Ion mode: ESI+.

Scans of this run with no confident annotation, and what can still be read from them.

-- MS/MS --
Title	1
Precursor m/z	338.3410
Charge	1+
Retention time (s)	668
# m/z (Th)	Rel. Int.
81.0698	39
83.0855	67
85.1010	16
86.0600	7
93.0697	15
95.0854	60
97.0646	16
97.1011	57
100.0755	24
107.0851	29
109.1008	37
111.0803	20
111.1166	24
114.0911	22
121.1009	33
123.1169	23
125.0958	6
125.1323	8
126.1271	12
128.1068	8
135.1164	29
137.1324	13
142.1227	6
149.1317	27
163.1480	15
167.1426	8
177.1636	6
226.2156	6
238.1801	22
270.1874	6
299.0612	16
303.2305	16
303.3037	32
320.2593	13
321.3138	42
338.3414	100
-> C22H44NO+; most likely C22H43NO as [M+H]+. No structure assigned. Likely class: Fatty Acyls.
Assigned peaks: 81.0698 C6H9+ | 83.0855 C6H11+ | 85.1010 C6H13+ | 86.0600 C4H8NO+ | 93.0697 C7H9+ | 95.0854 C7H11+ | 97.0646 C6H9O+ | 97.1011 C7H13+ | 100.0755 C5H10NO+ | 107.0851 C8H11+ | 109.1008 C8H13+ | 111.0803 C7H11O+ | 111.1166 C8H15+ | 114.0911 C6H12NO+ | 123.1169 C9H15+ | 125.0958 C8H13O+ | 125.1323 C9H17+ | 126.1271 C8H16N+ | 128.1068 C7H14NO+ | 135.1164 C10H15+ | 137.1324 C10H17+ | 142.1227 C8H16NO+ | 149.1317 C11H17+ | 163.1480 C12H19+ | 167.1426 C11H19O+ | 177.1636 C13H21+ | 226.2156 C14H28NO+ | 303.3037 C22H39+ (loss of H2O + NH3) | 321.3138 C22H41O+ (loss of NH3) | 338.3414 C22H44NO+ (precursor)

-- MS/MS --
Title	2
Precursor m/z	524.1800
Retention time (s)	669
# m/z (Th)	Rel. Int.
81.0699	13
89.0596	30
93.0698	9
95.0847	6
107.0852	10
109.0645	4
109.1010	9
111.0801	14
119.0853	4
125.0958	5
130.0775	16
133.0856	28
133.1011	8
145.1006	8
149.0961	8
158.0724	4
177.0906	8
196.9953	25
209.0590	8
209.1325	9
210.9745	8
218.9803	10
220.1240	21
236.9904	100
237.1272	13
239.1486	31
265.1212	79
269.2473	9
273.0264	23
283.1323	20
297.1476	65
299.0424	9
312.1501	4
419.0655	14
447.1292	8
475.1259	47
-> Ranked ion formulas (unconfirmed): C21H34NO12S+, score 0.55. If C21H34NO12S+: fragment formulas: 475.1259 C20H27O11S+, 299.0424 C9H15O9S+, 297.1476 C19H21O3+, 283.1323 C18H19O3+, 273.0264 C7H13O9S+, 265.1212 C18H17O2+, 239.1486 C10H23O6+, 237.1272 C17H17O+, 236.9904 C3H9O10S+, 218.9803 C3H7O9S+, 209.1325 C16H17+, 209.0590 C14H9O2+, 177.0906 C11H13O2+, 149.0961 C10H13O+, 125.0958 C8H13O+, 111.0801 C7H11O+, 109.1010 C8H13+, 109.0645 C7H9O+, 107.0852 C8H11+, 95.0847 C7H11+, 93.0698 C7H9+, 89.0596 C4H9O2+, 81.0699 C6H9+.

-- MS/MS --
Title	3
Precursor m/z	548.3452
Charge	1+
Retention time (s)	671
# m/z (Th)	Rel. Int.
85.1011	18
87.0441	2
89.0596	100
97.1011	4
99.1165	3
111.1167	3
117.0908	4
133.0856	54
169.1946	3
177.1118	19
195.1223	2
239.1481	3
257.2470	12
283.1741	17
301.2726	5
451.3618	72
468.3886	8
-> Tentatively CCCCCCCCCCCCOCCOCCOCCOCCOCCOCCOS(=O)(=O)O or a related isomer (C24H50O10S, [M+NH4]+). Likely class: Organic sulfuric acids and derivatives.
Assigned peaks: 85.1011 C6H13+ | 89.0596 C4H9O2+ | 177.1118 C8H17O4+ | 257.2470 C16H33O2+ | 283.1741 C12H27O7+ | 301.2726 C18H37O3+ | 451.3618 C24H51O7+ (loss of H3NO3S)
Candidates for C24H50O10S [M+NH4]+, with the chance of each: CCCCCCCCCCCCOCCOCCOCCOCCOCCOCCOS(=O)(=O)O (70%) | not listed (30%)

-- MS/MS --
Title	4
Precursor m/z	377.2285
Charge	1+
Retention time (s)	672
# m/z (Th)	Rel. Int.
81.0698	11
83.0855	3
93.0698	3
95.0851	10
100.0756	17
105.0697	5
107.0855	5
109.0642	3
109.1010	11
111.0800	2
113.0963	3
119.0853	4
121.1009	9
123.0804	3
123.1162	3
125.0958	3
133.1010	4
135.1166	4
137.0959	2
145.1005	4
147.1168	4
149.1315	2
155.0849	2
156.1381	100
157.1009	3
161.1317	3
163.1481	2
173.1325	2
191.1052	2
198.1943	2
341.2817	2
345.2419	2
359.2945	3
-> Fragments with one fitting formula: 156.1381 C9H18NO+, 109.1010 C8H13+, 100.0756 C5H10NO+, 95.0851 C7H11+, 81.0698 C6H9+. Ranked ion formulas (unconfirmed): C17H33N2O7+, score 0.22.

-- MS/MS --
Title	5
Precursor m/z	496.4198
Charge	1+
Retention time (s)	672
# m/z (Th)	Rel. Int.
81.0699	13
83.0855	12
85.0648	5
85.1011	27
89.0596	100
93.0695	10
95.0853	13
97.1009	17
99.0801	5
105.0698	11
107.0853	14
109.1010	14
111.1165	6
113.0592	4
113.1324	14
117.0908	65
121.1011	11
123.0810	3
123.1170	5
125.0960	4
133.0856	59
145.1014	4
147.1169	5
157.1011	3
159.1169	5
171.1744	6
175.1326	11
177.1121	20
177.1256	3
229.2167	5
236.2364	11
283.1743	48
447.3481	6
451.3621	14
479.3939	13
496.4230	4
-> C26H58NO7+; most likely C26H54O7 as [M+NH4]+. No structure assigned. Likely class: Organooxygen compounds.
Assigned peaks: 81.0699 C6H9+ | 83.0855 C6H11+ | 85.0648 C5H9O+ | 85.1011 C6H13+ | 93.0695 C7H9+ | 95.0853 C7H11+ | 97.1009 C7H13+ | 99.0801 C6H11O+ | 105.0698 C8H9+ | 107.0853 C8H11+ | 109.1010 C8H13+ | 111.1165 C8H15+ | 113.1324 C8H17+ | 117.0908 C6H13O2+ | 123.1170 C9H15+ | 147.1169 C11H15+ | 159.1169 C12H15+ | 171.1744 C11H23O+ | 175.1326 C9H19O3+ | 229.2167 C14H29O2+ | 236.2364 C16H30N+ | 283.1743 C12H27O7+ | 451.3621 C24H51O7+ (loss of C2H7N) | 479.3939 C26H55O7+ (loss of NH3) | 496.4230 C26H58NO7+ (precursor)
Candidates for C26H54O7 [M+NH4]+, with the chance of each: 3,6,9,12,15,18-Hexaoxadotriacontan-1-ol, CCCCCCCCCCCCCCOCCOCCOCCOCCOCCOCCO (38%) | not listed (62%)

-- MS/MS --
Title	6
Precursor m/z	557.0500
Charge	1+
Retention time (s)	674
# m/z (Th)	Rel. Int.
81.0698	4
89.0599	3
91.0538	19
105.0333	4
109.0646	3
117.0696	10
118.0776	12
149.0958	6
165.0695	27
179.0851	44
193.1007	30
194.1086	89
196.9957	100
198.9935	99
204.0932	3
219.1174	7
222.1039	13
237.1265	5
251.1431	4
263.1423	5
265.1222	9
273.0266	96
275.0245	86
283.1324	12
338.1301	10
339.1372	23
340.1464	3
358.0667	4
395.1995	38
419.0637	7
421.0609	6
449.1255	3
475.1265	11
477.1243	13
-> Fragments with one fitting formula: 149.0958 C10H13O+, 117.0696 C9H9+, 91.0538 C7H7+. Commonly read as 91.0538 (benzyl or tropylium), though other structures fit.

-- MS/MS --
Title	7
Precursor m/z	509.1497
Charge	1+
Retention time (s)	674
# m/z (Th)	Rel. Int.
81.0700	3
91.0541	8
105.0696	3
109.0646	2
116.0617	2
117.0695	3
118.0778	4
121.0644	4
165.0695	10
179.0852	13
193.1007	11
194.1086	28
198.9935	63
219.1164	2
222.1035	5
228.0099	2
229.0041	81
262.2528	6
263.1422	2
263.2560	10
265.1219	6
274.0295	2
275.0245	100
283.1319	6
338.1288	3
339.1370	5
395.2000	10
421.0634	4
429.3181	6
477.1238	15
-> Mass differences fit CH4O to 477.1238. Fragments with one fitting formula: 91.0541 C7H7+.

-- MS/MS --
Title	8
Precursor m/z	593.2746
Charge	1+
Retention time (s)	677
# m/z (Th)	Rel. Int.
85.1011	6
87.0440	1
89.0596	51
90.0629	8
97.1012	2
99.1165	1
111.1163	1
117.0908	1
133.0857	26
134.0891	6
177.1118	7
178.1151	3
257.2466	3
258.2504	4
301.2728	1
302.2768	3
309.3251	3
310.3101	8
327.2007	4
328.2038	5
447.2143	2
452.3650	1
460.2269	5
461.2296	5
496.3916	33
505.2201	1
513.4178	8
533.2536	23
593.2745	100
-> C35H37N4O5+; most likely C35H36N4O5 as [M+H]+. No structure assigned.
Assigned peaks: 85.1011 C6H13+ | 97.1012 C7H13+ | 460.2269 C32H30NO2+ | 533.2536 C33H33N4O3+ (loss of C2H4O2) | 593.2745 C35H37N4O5+ (precursor)

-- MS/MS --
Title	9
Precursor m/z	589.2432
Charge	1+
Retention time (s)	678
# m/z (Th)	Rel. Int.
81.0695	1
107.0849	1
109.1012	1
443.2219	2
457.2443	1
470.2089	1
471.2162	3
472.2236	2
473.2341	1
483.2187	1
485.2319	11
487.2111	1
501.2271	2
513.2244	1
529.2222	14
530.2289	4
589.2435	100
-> Tentative composition C35H33N4O5+.
Assigned peaks: 487.2111 C31H27N4O2+ | 501.2271 C32H29N4O2+ (loss of C3H4O3) | 529.2222 C33H29N4O3+ (loss of C2H4O2) | 530.2289 C33H30N4O3+• | 589.2435 C35H33N4O5+ (precursor)
Candidates for C35H32N4O5 [M+H]+, with the chance of each: C=CC1=C(C)c2cc3[nH]c(c(C=CC(=O)O)c3C)c3c4nc(cc5[nH]c(cc1n2)c(C)c5CC)C(C)=C4C(=O)C3C(=O)OC (27%) | not listed (73%)

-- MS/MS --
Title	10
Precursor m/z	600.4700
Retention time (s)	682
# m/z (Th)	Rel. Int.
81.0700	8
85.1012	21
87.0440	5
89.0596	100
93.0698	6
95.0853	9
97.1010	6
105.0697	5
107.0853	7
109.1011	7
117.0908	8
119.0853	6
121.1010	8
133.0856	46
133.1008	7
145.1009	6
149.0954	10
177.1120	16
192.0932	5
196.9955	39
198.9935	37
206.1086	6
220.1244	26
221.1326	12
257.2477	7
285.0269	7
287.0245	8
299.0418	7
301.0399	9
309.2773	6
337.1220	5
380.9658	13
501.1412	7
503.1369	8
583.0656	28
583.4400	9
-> Tentatively Polidocanol, CCCCCCCCCCCCOCCOCCOCCOCCOCCOCCOCCOCCOCCO or a related isomer (C30H62O10, [M+NH4]+). This scan alone may not settle the call.
Assigned peaks: 81.0700 C6H9+ | 85.1012 C6H13+ | 87.0440 C4H7O2+ | 89.0596 C4H9O2+ | 93.0698 C7H9+ | 95.0853 C7H11+ | 97.1010 C7H13+ | 105.0697 C8H9+ | 107.0853 C8H11+ | 109.1011 C8H13+ | 117.0908 C6H13O2+ | 119.0853 C9H11+ | 149.0954 C10H13O+ | 177.1120 C8H17O4+ | 220.1244 C17H16+• | 221.1326 C17H17+ | 257.2477 C16H33O2+ | 309.2773 C20H37O2+ | 583.4400 C30H63O10+ (loss of NH3)
Candidates for C30H62O10 [M+NH4]+, with the chance of each: Polidocanol, CCCCCCCCCCCCOCCOCCOCCOCCOCCOCCOCCOCCOCCO (37%) | not listed (63%)

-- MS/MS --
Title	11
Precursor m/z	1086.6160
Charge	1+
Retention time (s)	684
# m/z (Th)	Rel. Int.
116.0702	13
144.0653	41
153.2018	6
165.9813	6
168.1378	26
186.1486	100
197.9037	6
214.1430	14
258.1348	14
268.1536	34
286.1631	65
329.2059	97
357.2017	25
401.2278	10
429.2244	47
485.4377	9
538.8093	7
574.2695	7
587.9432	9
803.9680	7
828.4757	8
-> Tentative composition C51H88N7O18+.
Assigned peaks: 116.0702 C5H10NO2+ | 144.0653 C6H10NO3+ | 168.1378 C10H18NO+ | 186.1486 C10H20NO2+ | 214.1430 C11H20NO3+ | 258.1348 C13H16N5O+ | 268.1536 C14H22NO4+ | 286.1631 C12H22N4O4+• | 329.2059 C16H29N2O5+ | 429.2244 C21H29N6O4+ | 828.4757 C31H70N7O18+

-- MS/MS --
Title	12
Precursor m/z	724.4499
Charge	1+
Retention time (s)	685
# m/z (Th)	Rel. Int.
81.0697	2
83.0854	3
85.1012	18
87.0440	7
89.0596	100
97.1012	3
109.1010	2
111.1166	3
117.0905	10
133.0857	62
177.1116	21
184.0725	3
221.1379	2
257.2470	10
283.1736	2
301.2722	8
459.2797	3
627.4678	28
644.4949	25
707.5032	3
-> Tentatively CCCCCCCCCCCCOCCOCCOCCOCCOCCOCCOCCOCCOCCOCCOS(=O)(=O)O or a related isomer (C32H66O14S, [M+NH4]+).
Assigned peaks: 85.1012 C6H13+ | 87.0440 C4H7O2+ | 89.0596 C4H9O2+ | 117.0905 C6H13O2+ | 177.1116 C8H17O4+ | 257.2470 C16H33O2+ | 301.2722 C18H37O3+ | 627.4678 C32H67O11+ (loss of H3NO3S)
Candidates for C32H66O14S [M+NH4]+, with the chance of each: CCCCCCCCCCCCOCCOCCOCCOCCOCCOCCOCCOCCOCCOCCOS(=O)(=O)O (66%) | not listed (34%)

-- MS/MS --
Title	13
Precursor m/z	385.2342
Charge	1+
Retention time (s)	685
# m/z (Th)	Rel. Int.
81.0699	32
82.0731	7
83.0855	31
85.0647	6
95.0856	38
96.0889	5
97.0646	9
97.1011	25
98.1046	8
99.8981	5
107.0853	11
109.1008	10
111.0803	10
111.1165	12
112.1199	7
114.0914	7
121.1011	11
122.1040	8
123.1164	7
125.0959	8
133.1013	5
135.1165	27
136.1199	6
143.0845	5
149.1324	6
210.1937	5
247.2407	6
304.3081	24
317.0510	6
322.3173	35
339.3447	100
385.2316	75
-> Fragments with one fitting formula: 149.1324 C11H17+, 135.1165 C10H15+, 125.0959 C8H13O+, 123.1164 C9H15+, 114.0914 C6H12NO+, 111.1165 C8H15+, 111.0803 C7H11O+, 109.1008 C8H13+, 107.0853 C8H11+, 97.1011 C7H13+, 97.0646 C6H9O+, 95.0856 C7H11+, 85.0647 C5H9O+, 83.0855 C6H11+, 81.0699 C6H9+.

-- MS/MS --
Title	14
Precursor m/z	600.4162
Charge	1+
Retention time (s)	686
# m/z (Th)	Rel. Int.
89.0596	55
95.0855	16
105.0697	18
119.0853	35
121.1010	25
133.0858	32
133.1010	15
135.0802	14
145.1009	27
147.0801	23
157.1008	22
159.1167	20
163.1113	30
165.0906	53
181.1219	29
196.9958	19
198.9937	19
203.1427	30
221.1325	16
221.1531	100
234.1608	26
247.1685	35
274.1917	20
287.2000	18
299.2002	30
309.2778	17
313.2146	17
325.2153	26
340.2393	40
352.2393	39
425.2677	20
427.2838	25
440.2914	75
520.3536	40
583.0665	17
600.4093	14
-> Fragments with one fitting formula: 163.1113 C11H15O+, 159.1167 C12H15+, 157.1008 C12H13+, 135.0802 C9H11O+, 119.0853 C9H11+, 105.0697 C8H9+, 95.0855 C7H11+, 89.0596 C4H9O2+. Commonly read as 89.0596 (polyethylene glycol unit), though other structures fit.

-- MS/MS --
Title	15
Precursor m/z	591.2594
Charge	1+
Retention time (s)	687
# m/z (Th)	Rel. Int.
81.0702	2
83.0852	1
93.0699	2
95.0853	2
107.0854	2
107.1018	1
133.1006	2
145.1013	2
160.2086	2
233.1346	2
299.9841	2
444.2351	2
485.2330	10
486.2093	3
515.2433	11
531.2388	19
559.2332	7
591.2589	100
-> Tentative composition C35H35N4O5+.
Assigned peaks: 81.0702 C6H9+ | 83.0852 C6H11+ | 93.0699 C7H9+ | 95.0853 C7H11+ | 107.0854 C8H11+ | 515.2433 C33H31N4O2+ (loss of C2H4O3) | 531.2388 C33H31N4O3+ (loss of C2H4O2) | 559.2332 C34H31N4O4+ (loss of CH4O) | 591.2589 C35H35N4O5+ (precursor)
